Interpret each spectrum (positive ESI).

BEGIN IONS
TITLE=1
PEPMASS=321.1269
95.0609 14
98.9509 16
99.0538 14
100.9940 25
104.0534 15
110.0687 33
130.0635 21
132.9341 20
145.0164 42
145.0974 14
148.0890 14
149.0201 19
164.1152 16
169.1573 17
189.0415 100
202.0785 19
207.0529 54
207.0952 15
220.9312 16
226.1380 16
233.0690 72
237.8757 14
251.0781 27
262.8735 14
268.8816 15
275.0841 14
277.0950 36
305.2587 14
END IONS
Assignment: Precursor loses C2H6O to 275.0841. Fragments with one fitting formula: 95.0609 C5H7N2+. Observed at 0.8 min.

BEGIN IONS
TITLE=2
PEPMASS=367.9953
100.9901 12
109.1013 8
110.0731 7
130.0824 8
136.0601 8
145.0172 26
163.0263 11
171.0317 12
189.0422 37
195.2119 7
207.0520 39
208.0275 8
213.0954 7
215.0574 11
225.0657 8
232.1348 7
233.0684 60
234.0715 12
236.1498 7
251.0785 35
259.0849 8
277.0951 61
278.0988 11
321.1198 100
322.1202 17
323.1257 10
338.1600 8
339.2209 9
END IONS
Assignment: Fragments with one fitting formula: 109.1013 C8H13+. Observed at 1.6 min.

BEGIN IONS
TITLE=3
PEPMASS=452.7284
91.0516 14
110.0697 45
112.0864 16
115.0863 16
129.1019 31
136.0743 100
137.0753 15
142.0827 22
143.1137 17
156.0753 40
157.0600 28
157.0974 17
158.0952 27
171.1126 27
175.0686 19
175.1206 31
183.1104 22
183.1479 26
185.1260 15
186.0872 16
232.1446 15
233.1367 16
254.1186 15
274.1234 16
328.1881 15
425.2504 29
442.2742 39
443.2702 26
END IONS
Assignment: Fragments with one fitting formula: 158.0952 C11H12N+, 115.0863 C5H11N2O+. Observed at 3.1 min.

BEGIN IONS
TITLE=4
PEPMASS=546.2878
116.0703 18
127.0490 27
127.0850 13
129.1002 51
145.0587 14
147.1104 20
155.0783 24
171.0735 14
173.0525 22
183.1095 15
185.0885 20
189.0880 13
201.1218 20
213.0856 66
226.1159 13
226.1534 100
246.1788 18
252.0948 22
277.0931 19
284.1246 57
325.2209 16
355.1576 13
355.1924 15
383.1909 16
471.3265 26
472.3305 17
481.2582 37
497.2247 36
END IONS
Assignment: Fragments with one fitting formula: 145.0587 C5H9N2O3+, 116.0703 C5H10NO2+. Observed at 3.5 min.

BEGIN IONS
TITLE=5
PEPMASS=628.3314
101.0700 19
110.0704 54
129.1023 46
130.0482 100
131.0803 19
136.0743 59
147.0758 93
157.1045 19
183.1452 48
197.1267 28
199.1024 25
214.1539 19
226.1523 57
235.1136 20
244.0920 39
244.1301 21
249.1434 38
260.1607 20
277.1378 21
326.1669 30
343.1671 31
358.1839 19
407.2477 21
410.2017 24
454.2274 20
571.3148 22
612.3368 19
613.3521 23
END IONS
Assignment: Fragments with one fitting formula: 129.1023 C6H13N2O+, 101.0700 C4H9N2O+. Observed at 4.2 min.

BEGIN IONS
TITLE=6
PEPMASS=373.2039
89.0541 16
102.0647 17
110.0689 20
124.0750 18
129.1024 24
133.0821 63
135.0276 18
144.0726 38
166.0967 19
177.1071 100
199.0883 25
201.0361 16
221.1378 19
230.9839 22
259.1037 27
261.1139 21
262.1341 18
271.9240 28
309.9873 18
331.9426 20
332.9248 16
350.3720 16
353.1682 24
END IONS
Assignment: Fragments with one fitting formula: 129.1024 C6H13N2O+, 102.0647 C3H8N3O+. Observed at 4.3 min.

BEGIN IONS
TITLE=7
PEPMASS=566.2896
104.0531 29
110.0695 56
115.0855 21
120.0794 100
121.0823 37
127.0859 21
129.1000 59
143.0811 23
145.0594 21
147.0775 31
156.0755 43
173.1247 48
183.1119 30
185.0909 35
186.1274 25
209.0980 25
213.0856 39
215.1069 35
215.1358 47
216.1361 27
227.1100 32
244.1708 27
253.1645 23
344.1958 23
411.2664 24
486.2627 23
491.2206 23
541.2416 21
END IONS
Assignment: Fragments with one fitting formula: 145.0594 C5H9N2O3+, 115.0855 C5H11N2O+. Observed at 4.7 min.

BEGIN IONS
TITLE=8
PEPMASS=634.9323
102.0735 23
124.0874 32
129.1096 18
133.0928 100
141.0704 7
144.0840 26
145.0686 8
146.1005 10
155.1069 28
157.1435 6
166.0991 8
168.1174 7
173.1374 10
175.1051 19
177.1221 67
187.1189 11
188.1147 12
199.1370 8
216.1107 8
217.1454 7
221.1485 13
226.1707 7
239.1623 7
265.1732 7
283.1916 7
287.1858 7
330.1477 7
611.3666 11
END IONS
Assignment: Fragments with one fitting formula: 173.1374 C7H17N4O+, 155.1069 C9H15O2+. Observed at 5.1 min.

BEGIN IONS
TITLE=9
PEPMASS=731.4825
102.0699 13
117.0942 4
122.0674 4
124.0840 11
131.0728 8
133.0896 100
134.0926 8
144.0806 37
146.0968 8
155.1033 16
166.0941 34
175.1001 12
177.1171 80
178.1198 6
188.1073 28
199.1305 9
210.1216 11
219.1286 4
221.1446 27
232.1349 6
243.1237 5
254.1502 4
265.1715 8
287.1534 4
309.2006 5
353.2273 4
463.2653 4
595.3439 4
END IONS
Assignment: Fragments with one fitting formula: 146.0968 C10H12N+, 144.0806 C10H10N+. Observed at 5.3 min.

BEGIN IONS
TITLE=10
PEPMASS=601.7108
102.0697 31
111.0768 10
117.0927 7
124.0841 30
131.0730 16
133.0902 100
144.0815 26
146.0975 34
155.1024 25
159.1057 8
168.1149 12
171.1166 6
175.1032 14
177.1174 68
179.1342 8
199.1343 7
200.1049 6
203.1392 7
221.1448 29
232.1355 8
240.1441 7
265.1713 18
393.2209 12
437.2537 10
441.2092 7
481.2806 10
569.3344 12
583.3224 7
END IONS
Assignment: Fragments with one fitting formula: 171.1166 C13H15+. Observed at 5.6 min.

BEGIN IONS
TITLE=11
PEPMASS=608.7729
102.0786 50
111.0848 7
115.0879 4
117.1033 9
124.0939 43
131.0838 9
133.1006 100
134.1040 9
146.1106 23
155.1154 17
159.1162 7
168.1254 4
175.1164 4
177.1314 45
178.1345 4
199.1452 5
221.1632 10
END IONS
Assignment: Fragments with one fitting formula: 159.1162 C12H15+, 133.1006 C10H13+. Observed at 5.6 min.

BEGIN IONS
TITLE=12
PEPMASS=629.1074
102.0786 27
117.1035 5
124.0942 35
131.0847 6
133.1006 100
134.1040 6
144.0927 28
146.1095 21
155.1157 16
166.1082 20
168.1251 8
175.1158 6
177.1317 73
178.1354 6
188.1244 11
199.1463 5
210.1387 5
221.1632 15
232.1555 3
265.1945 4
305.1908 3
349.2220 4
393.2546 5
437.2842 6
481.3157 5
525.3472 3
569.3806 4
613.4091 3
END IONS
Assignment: Fragments with one fitting formula: 133.1006 C10H13+, 131.0847 C10H11+. Observed at 5.6 min.

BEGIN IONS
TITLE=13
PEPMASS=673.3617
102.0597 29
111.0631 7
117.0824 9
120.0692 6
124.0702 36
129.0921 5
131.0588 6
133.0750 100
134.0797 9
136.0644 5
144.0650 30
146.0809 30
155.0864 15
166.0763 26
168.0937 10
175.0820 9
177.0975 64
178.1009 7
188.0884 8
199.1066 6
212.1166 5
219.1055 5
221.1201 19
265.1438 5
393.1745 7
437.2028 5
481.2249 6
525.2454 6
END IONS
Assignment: Fragments with one fitting formula: 146.0809 C6H12NO3+, 144.0650 C6H10NO3+. Observed at 5.7 min.

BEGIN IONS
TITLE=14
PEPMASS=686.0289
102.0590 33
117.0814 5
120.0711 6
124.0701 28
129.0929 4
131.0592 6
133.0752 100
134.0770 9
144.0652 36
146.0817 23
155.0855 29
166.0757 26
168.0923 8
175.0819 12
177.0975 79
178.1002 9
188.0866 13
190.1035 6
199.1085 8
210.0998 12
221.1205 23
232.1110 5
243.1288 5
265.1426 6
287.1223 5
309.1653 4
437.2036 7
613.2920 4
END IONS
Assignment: Fragments with one fitting formula: 155.0855 C12H11+, 144.0652 C6H10NO3+. Observed at 5.7 min.

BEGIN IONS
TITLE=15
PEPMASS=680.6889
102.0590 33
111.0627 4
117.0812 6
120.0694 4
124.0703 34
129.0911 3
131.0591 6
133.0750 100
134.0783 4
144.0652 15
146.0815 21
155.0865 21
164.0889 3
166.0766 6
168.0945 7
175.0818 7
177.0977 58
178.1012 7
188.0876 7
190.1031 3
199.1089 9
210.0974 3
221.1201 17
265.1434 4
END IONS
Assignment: Fragments with one fitting formula: 144.0652 C6H10NO3+, 133.0750 C8H9N2+. Observed at 5.7 min.

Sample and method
Organism or sample type: Homo sapiens
Instrument: maXis
Study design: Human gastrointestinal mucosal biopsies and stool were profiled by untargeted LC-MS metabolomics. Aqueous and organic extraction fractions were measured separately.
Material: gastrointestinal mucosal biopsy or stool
Method: aqueous extract, maXis
Title: Human dataset
